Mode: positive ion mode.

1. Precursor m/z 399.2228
msms = [(89.0598, 1000, "C4H9O2+"), (73.0287, 747, "C3H5O2+"), (87.0442, 593, "C4H7O2+"), (133.0860, 452), (99.0441, 262, "C5H7O2+"), (142.1227, 161), (103.0390, 133, "C4H7O3+"), (177.1122, 100, "C8H17O4+"), (70.0655, 86), (86.0965, 77), (116.0707, 62), (72.0811, 47), (131.0706, 39), (59.0496, 37)]
Best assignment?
Likely formula C17H34O10 ([M+H]+, ion C17H35O10+). (p = 0.82). Observed at 169 s.
Candidates for C17H34O10 [M+H]+, with the chance of each: O=C(O)CCOCCOCCOCCOCCOCCOCCOCCO: 17% | COC(=O)COCCOCCOCCOCCOCCOCCOCCO: 13% | O=COCCOCCOCCOCCOCCOCCOCCOCCO (in silico): 12% | none of these: 58%

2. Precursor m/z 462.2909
msms = [(89.0597, 1000, "C4H9O2+"), (87.0441, 839, "C4H7O2+"), (133.0859, 651), (131.0703, 250, "C6H11O3+"), (177.1121, 170, "C8H17O4+"), (175.0965, 156, "C8H15O4+"), (371.2275, 89, "C16H35O9+"), (103.0753, 83, "C5H11O2+"), (103.0389, 79, "C4H7O3+"), (59.0495, 71, "C3H7O+"), (113.0596, 44, "C6H9O2+"), (327.2007, 39), (219.1227, 36), (283.1747, 35)]
What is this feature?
[M+NH4]+ of C19H40O11; a weak lead is OCCOCCOCCOCCOCCOCCOCCOCCOCCOCO or something close to it. (p = 0.51). Observed at 160 s.

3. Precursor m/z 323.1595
msms = [(164.0707, 1000, "C9H10NO2+"), (182.0813, 739, "C9H12NO3+"), (124.0758, 219, "C7H10NO+"), (136.0758, 99, "C8H10NO+"), (249.1173, 83), (165.0742, 51), (183.0849, 34), (290.1035, 18), (70.0654, 18), (250.1195, 13), (227.1044, 13)]
Which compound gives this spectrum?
Ion formula probably C16H23N2O5+. (p = 0.51). Observed at 169 s.

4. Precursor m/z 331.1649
msms = [(331.1654, 1000, "precursor"), (245.1284, 200, "C14H17N2O2+"), (97.0761, 110, "C5H9N2+"), (86.0965, 71, "C5H12N+"), (173.1286, 68, "C8H17N2O2+"), (183.1129, 55, "C9H15N2O2+"), (87.0441, 52, "C4H7O2+"), (131.0493, 33, "C9H7O+"), (70.0654, 32, "C4H8N+"), (103.0542, 31, "C8H7+"), (201.1232, 29, "C9H17N2O3+"), (84.0810, 25, "C5H10N+"), (107.0492, 23, "C7H7O+"), (116.0706, 21, "C5H10NO2+")]
Which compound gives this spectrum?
Likely formula C18H22N2O4 ([M+H]+, ion C18H23N2O4+). A better scan would help confirm this. (p = 0.89). Observed at 167 s.

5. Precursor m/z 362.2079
msms = [(116.0706, 1000, "C5H10NO2+"), (120.0808, 739, "C8H10N+"), (219.1494, 489, "C13H19N2O+"), (72.0811, 477, "C4H10N+"), (70.0654, 286, "C4H8N+"), (89.0598, 163), (247.1441, 158, "C14H19N2O2+"), (86.0966, 135, "C5H12N+"), (126.0550, 94, "C6H8NO2+"), (133.0857, 62), (109.0050, 59), (138.0544, 58, "C7H8NO2+"), (263.1388, 58, "C14H19N2O3+"), (84.0445, 48, "C4H6NO+")]
Which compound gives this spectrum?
[M+H]+ of C19H27N3O4; a weak lead is Val-Phe-Pro, CC(C)C(N)C(=O)NC(Cc1ccccc1)C(=O)N1CCCC1C(=O)O or something close to it. (p = 0.51). Observed at 162 s.
Candidates for C19H27N3O4 [M+H]+, with the chance of each: Val-Phe-Pro, CC(C)C(N)C(=O)NC(Cc1ccccc1)C(=O)N1CCCC1C(=O)O: 43% | none of these: 57%

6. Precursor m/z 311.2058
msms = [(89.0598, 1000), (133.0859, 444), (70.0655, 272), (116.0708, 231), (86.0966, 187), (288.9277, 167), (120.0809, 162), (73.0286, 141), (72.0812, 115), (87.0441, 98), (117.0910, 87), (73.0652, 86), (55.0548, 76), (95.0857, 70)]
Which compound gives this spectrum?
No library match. Formula: undetermined. By mass alone: 116.0708 C5H10NO2+, 95.0857 C7H11+, 89.0598 C4H9O2+, 87.0441 C4H7O2+, 86.0966 C5H12N+, 73.0652 C4H9O+, 73.0286 C3H5O2+, 72.0812 C4H10N+, 70.0655 C4H8N+, 55.0548 C4H7+. Often a marker: 89.0598 (polyethylene glycol unit), 86.0966 (leucine or isoleucine immonium), 70.0655 (proline immonium); isomers are possible. Observed at 162 s.

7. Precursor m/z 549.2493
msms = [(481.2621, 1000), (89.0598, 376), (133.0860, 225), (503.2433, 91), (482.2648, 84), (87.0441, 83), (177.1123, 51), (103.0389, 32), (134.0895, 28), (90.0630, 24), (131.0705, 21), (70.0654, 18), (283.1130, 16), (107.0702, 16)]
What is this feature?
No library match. Formula: undetermined. By mass alone: 89.0598 C4H9O2+, 87.0441 C4H7O2+. Often a marker: 89.0598 (polyethylene glycol unit); isomers are possible. Observed at 165 s.

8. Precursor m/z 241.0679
msms = [(181.0472, 1000, "C7H10NaO4+"), (241.0683, 772, "precursor"), (159.0653, 376, "C7H11O4+"), (86.0965, 87), (89.0597, 66, "C4H9O2+"), (70.0654, 65), (175.0454, 60), (84.9599, 54), (157.0350, 44), (72.0811, 41), (84.0809, 41), (57.0340, 41, "C3H5O+"), (83.0105, 34), (105.0699, 34)]
Best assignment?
Likely triacetin, CC(=O)OCC(COC(C)=O)OC(C)=O (C9H14O6, [M+Na]+). (p = 0.89). Observed at 171 s.
Candidates for C9H14O6 [M+Na]+, with the chance of each: triacetin, CC(=O)OCC(COC(C)=O)OC(C)=O: 89% | none of these: 11%

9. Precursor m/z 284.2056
msms = [(89.0598, 1000, "C4H9O2+"), (133.0860, 422), (70.0655, 189), (117.0911, 185, "C6H13O2+"), (150.0552, 178), (73.0651, 154, "C4H9O+"), (86.0965, 122), (267.1806, 112, "C12H27O6+"), (116.0706, 110), (223.1442, 87), (177.1124, 82), (69.0703, 76, "C5H9+"), (90.0632, 75), (170.0603, 68)]
Identity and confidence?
Tentatively 3,6,9,12,15-Pentaoxaheptadecan-1-ol, CCOCCOCCOCCOCCOCCO (C12H26O6, [M+NH4]+). (p = 0.55). Observed at 153 s.
Candidates for C12H26O6 [M+NH4]+, with the chance of each: 3,6,9,12,15-Pentaoxaheptadecan-1-ol, CCOCCOCCOCCOCCOCCO: 55% | none of these: 45%

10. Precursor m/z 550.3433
msms = [(89.0597, 1000, "C4H9O2+"), (87.0441, 880, "C4H7O2+"), (133.0859, 618), (131.0703, 243, "C6H11O3+"), (177.1121, 161, "C8H17O4+"), (175.0965, 160, "C8H15O4+"), (59.0496, 97, "C3H7O+"), (103.0753, 82, "C5H11O2+"), (103.0389, 53, "C4H7O3+"), (113.0596, 40, "C6H9O2+"), (163.0966, 37), (219.1228, 36), (90.0629, 31), (221.1384, 30)]
Best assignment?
Likely formula C23H48O13 ([M+NH4]+, ion C23H52NO13+). (p = 0.88). Observed at 174 s.

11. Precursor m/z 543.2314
msms = [(497.2269, 1000, "C25H34N2NaO7+"), (233.0696, 450, "C13H10N2NaO+"), (277.0955, 380, "C15H14N2NaO2+"), (207.0540, 263, "C11H8N2NaO+"), (251.0800, 242, "C13H12N2NaO2+"), (163.0278, 156), (189.0434, 120, "C11H6N2Na+"), (321.1218, 98, "C17H18N2NaO3+"), (453.2010, 97), (303.1108, 97, "C17H16N2NaO2+"), (498.2300, 81), (259.0850, 50, "C15H12N2NaO+"), (409.1743, 47), (365.1483, 45, "C19H22N2NaO4+")]
What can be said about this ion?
Ion formula probably C26H36N2NaO9+. This ion alone may not settle the call. (p = 0.67). Observed at 163 s.

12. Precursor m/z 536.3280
msms = [(87.0442, 1000, "C4H7O2+"), (89.0598, 417, "C4H9O2+"), (133.0860, 216), (113.0598, 189, "C6H9O2+"), (131.0703, 112, "C6H11O3+"), (249.1173, 105), (177.1124, 59, "C8H17O4+"), (73.0286, 48, "C3H5O2+"), (95.0492, 48, "C6H7O+"), (73.0650, 45, "C4H9O+"), (175.0970, 41, "C8H15O4+"), (447.3473, 37), (157.0868, 31), (70.0654, 30)]
Annotation?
Likely formula C22H46O13 ([M+NH4]+, ion C22H50NO13+). Class: Organooxygen compounds. (p = 0.83). Observed at 164 s.

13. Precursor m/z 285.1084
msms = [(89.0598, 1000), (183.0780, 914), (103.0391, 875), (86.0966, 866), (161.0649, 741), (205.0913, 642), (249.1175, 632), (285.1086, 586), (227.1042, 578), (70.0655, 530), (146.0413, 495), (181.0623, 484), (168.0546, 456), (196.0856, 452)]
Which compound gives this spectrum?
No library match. Formula: undetermined. By mass alone: 103.0391 C4H7O3+, 89.0598 C4H9O2+, 86.0966 C5H12N+, 70.0655 C4H8N+. Often a marker: 89.0598 (polyethylene glycol unit), 86.0966 (leucine or isoleucine immonium), 70.0655 (proline immonium); isomers are possible. Observed at 174 s.

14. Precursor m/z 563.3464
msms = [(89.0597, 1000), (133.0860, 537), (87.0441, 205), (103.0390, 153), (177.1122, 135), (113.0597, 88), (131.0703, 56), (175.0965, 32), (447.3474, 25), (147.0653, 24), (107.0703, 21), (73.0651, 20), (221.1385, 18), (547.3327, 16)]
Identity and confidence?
Likely formula C24H48O13 ([M+NH4]+, ion C24H52NO13+). What was isolated is the M+1 isotope of that ion. (p = 0.72). Observed at 174 s.

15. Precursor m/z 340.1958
msms = [(103.0390, 1000, "C4H7O3+"), (89.0598, 505, "C4H9O2+"), (133.0860, 383), (87.0442, 352, "C4H7O2+"), (340.1973, 161, "precursor"), (147.0653, 149, "C6H11O4+"), (59.0496, 124, "C3H7O+"), (131.0703, 124, "C6H11O3+"), (103.0753, 122, "C5H11O2+"), (235.1176, 64, "C10H19O6+"), (323.1701, 63, "C14H27O8+"), (207.1231, 61, "C9H19O5+"), (191.0915, 60, "C8H15O5+"), (175.0965, 58, "C8H15O4+")]
What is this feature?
Tentatively 1,4,7,10,13,16,19-heptaoxacyclohenicosan-2-one, O=C1COCCOCCOCCOCCOCCOCCO1 (C14H26O8, [M+NH4]+). (p = 0.64). Observed at 155 s.
Candidates for C14H26O8 [M+NH4]+, with the chance of each: 1,4,7,10,13,16,19-heptaoxacyclohenicosan-2-one, O=C1COCCOCCOCCOCCOCCOCCO1: 64% | none of these: 36%

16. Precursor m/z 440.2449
msms = [(440.2442, 1000, "precursor"), (227.1041, 498), (193.0650, 175), (234.0936, 89, "C7H17NNaO6+"), (87.0441, 87, "C4H7O2+"), (205.0909, 53), (149.0390, 41), (263.1068, 39), (123.0232, 37), (147.0232, 24), (89.0597, 24, "C4H9O2+"), (121.0076, 23), (194.0685, 22), (183.0775, 21)]
Annotation?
Ion formula probably C17H39NNaO10+. This ion alone may not settle the call. (p = 0.77). Observed at 156 s.

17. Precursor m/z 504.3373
msms = [(89.0598, 1000, "C4H9O2+"), (133.0860, 707), (177.1122, 200, "C8H17O4+"), (459.2800, 114, "C20H43O11+"), (87.0442, 86, "C4H7O2+"), (103.0390, 75, "C4H7O3+"), (504.3375, 41, "precursor"), (221.1385, 38), (131.0703, 33), (134.0891, 18), (90.0629, 16), (175.0959, 16), (283.1741, 16), (116.0707, 16)]
Identity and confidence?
Tentatively CCOCCOCCOCCOCCOCCOCCOCCOCCOCCOCCO (C22H46O11, [M+NH4]+). (p = 0.64). Observed at 163 s.
Candidates for C22H46O11 [M+NH4]+, with the chance of each: CCOCCOCCOCCOCCOCCOCCOCCOCCOCCOCCO: 64% | OCCOCCOCCOCCOCCCCOCCOCCOCCOCCOCCO: 3% | none of these: 33%

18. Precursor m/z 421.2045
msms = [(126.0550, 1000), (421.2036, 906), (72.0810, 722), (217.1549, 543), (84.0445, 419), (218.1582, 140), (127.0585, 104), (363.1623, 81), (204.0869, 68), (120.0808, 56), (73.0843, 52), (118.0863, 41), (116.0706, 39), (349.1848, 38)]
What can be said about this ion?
Ion formula probably C17H34NaO10+. This ion alone may not settle the call. Some main peaks are unassigned, so the spectrum may be mixed. Observed at 160 s.

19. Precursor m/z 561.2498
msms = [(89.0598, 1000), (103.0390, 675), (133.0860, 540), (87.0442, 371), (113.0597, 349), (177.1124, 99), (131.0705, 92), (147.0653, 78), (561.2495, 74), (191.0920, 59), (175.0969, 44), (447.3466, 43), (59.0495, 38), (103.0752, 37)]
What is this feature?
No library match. Ranked ion formulas (unconfirmed): C21H41N2O15+, score 0.37. By mass alone: 131.0705 C6H11O3+, 103.0390 C4H7O3+, 89.0598 C4H9O2+, 87.0442 C4H7O2+. Often a marker: 89.0598 (polyethylene glycol unit); isomers are possible. Observed at 175 s.

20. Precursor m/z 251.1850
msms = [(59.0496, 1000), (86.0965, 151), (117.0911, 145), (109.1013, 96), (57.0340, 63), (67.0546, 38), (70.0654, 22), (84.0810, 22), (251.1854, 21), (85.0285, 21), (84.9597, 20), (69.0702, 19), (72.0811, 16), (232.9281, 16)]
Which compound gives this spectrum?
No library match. Formula: undetermined. By mass alone: 86.0965 C5H12N+, 59.0496 C3H7O+. Often a marker: 86.0965 (leucine or isoleucine immonium); isomers are possible. Observed at 174 s.

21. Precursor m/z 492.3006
msms = [(87.0442, 1000, "C4H7O2+"), (89.0598, 323, "C4H9O2+"), (133.0860, 173), (113.0597, 166, "C6H9O2+"), (131.0703, 117, "C6H11O3+"), (175.0968, 47, "C8H15O4+"), (73.0287, 46, "C3H5O2+"), (95.0491, 44, "C6H7O+"), (177.1122, 40), (157.0862, 38), (73.0651, 34), (129.0548, 34), (117.0910, 29), (59.0496, 27)]
Identity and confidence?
[M+NH4]+ of C20H42O12; a weak lead is OCCOCCOCCOCCOCCOOCCOCCOCCOCCOCCO or something close to it. Class: Organooxygen compounds. (p = 0.52). Observed at 158 s.
Candidates for C20H42O12 [M+NH4]+, with the chance of each: OCCOCCOCCOCCOCCOOCCOCCOCCOCCOCCO: 20% | none of these: 80%

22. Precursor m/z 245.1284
msms = [(245.1284, 1000, "precursor"), (97.0760, 316, "C5H9N2+"), (131.0492, 94, "C9H7O+"), (103.0542, 91, "C8H7+"), (107.0491, 69, "C7H7O+"), (86.0965, 56, "C5H12N+"), (222.0439, 35), (163.0277, 28), (207.0539, 24), (233.0695, 23), (56.9653, 22), (224.0644, 21), (178.0540, 15), (79.0544, 15, "C6H7+")]
Best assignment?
Likely formula C14H16N2O2 ([M+H]+, ion C14H17N2O2+). (p = 0.86). Observed at 154 s.

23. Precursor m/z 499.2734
msms = [(89.0598, 1000, "C4H9O2+"), (103.0390, 805, "C4H7O3+"), (87.0441, 469, "C4H7O2+"), (133.0859, 405), (271.1300, 309), (131.0703, 97, "C6H11O3+"), (70.0655, 89), (59.0496, 80, "C3H7O+"), (147.0655, 65, "C6H11O4+"), (86.0964, 65), (447.3465, 64), (177.1125, 59, "C8H17O4+"), (121.0858, 43, "C5H13O3+"), (73.0287, 41, "C3H5O2+")]
What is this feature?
Likely formula C22H42O12 ([M+H]+, ion C22H43O12+). (p = 0.83). Observed at 171 s.
Candidates for C22H42O12 [M+H]+, with the chance of each: O=C1COCCOCCOCCOCCOCCOCCOCCOCCOCCOCCO1 (in silico): 15% | CC(C)(C)OC(=O)COCCOCCOCCOCCOCCOCCOCCOCC(=O)O: 7% | none of these: 78%

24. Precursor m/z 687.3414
msms = [(687.3416, 1000, "precursor"), (525.2878, 223, "C22H46NaO12+"), (89.0598, 43, "C4H9O2+"), (133.0861, 25), (526.2906, 24), (87.0441, 22, "C4H7O2+"), (103.0389, 12, "C4H7O3+")]
Annotation?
Likely formula C28H56O17 ([M+Na]+, ion C28H56NaO17+). (p = 0.77). Observed at 159 s.
Candidates for C28H56O17 [M+Na]+, with the chance of each: OCCOCCOCCOCCOCCOCCOCCOCCOCCOCCOCCOC1OC(CO)C(O)C(O)C1O (in silico): 18% | none of these: 82%

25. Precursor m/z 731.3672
msms = [(731.3678, 1000, "precursor"), (569.3149, 263, "C24H50NaO13+"), (89.0597, 69, "C4H9O2+"), (113.0596, 67, "C6H9O2+"), (133.0855, 25), (87.0442, 15, "C4H7O2+"), (570.3194, 13), (86.0966, 12), (70.0655, 11), (116.0706, 9), (489.8264, 7), (177.1116, 7), (657.5294, 7), (123.0222, 7)]
Which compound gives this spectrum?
Likely formula C30H60O18 ([M+Na]+, ion C30H60NaO18+). (p = 0.73). Observed at 167 s.
Candidates for C30H60O18 [M+Na]+, with the chance of each: OCCOCCOCCOCCOCCOCCOCCOCCOCCOCCOCCOCCOC1OC(CO)C(O)C(O)C1O (in silico): 16% | none of these: 84%

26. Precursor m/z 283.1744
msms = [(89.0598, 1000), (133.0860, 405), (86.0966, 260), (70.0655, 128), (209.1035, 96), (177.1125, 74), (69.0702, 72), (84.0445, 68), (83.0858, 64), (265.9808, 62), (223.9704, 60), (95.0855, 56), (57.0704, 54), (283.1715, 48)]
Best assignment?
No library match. Formula: undetermined. By mass alone: 95.0855 C7H11+, 89.0598 C4H9O2+, 86.0966 C5H12N+, 84.0445 C4H6NO+, 83.0858 C6H11+, 70.0655 C4H8N+, 69.0702 C5H9+, 57.0704 C4H9+. Often a marker: 89.0598 (polyethylene glycol unit), 86.0966 (leucine or isoleucine immonium); isomers are possible. Observed at 162 s.

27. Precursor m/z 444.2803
msms = [(89.0598, 1000, "C4H9O2+"), (101.0597, 756, "C5H9O2+"), (133.0860, 717), (73.0287, 462, "C3H5O2+"), (105.0699, 220, "C8H9+"), (177.1122, 189, "C8H17O4+"), (87.0442, 183, "C4H7O2+"), (103.0390, 181, "C4H7O3+"), (145.0860, 177, "C7H13O3+"), (371.2277, 133, "C16H35O9+"), (444.2808, 90, "precursor"), (86.0966, 86), (117.0545, 79, "C5H9O3+"), (136.0758, 79)]
Identity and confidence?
Ion formula probably C19H42NO10+. (p = 0.61). Observed at 168 s.
Candidates for C19H38O10 [M+NH4]+, with the chance of each: CCOC(=O)CCOCCOCCOCCOCCOCCOCCOCCO: 45% | none of these: 55%

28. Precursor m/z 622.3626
msms = [(89.0598, 1000, "C4H9O2+"), (133.0860, 702), (177.1121, 157, "C8H17O4+"), (459.2796, 132, "C20H43O11+"), (87.0441, 119, "C4H7O2+"), (118.0863, 69), (90.0629, 61), (134.0893, 57), (447.3475, 42), (178.1156, 32), (70.0655, 30), (221.1391, 30), (72.0810, 29), (271.1299, 17)]
Best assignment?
Likely formula C26H52O15 ([M+NH4]+, ion C26H56NO15+). (p = 0.83). Observed at 170 s.
Candidates for C26H52O15 [M+NH4]+, with the chance of each: CC1OC(OCCOCCOCCOCCOCCOCCOCCOCCOCCOCCO)C(O)C(O)C1O (in silico): 8% | O=C(CO)OCCOCCOCCOCCOCCOCCOCCOCCOCCOCCOCCOCCO: 4% | O=C(CCOCCOCCOCCOCCOCCOCCOCCOCCOCCOCCO)OCC(O)CO (in silico): 3% | none of these: 85%

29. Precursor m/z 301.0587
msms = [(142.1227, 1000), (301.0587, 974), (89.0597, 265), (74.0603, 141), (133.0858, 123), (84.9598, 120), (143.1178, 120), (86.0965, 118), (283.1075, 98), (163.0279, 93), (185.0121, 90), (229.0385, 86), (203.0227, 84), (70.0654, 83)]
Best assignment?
Likely metal adduct ion. A better scan would help confirm this. (p = 0.78). Observed at 159 s.

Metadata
Source: Homo sapiens
Acquired on: Q Exactive
Study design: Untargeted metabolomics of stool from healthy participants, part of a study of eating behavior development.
Clinical group: healthy
Material: stool
Method: C18 RP-UHPLC, Q Exactive, positive mode
Extract: ethanol-water (9:1)
Project: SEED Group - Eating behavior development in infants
